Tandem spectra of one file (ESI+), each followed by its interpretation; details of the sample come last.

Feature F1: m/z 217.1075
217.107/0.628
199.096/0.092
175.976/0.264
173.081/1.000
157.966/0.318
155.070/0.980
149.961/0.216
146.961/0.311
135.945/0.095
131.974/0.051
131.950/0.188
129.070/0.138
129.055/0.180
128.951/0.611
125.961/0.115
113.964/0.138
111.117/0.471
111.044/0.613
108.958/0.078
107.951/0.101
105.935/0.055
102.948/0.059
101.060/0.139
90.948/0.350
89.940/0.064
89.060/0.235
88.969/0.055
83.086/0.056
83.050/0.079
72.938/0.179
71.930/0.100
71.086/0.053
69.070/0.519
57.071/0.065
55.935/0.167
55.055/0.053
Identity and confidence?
Tentatively Azimexon, CC(C)(N1CC1C#N)N1CC1C(N)=O (C9H14N4O, [M+Na]+). It comes off at 0.0 min.

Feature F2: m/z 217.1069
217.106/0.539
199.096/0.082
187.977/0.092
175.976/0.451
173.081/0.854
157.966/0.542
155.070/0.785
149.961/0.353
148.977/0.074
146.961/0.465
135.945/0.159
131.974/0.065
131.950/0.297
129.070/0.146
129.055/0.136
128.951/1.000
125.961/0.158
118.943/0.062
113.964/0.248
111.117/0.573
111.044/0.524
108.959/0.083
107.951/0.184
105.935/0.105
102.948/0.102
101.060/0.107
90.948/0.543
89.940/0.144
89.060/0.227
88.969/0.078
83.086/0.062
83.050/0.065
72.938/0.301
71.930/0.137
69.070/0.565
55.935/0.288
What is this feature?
Composition C10H17O5+; not identified further. A better scan would help confirm this. Much of the strong signal is not assigned to this ion. It comes off at 0.3 min.

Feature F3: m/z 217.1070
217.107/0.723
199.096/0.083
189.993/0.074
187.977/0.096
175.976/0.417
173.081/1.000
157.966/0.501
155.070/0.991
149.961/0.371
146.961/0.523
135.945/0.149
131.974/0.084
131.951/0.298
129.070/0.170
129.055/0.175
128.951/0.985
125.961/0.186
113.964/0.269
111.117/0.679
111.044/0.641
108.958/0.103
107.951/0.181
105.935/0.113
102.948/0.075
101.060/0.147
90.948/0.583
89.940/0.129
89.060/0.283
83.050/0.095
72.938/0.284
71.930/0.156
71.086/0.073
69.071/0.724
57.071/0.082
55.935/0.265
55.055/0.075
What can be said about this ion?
Tentatively Lactone G (AA-DEG), O=C1CCCCC(=O)OCCOCCO1 (C10H16O5, [M+H]+). It comes off at 0.4 min.

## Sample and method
Source given for the study: environmental samples
Material: fracking fluid
Method: carbonyl derivatization
Project: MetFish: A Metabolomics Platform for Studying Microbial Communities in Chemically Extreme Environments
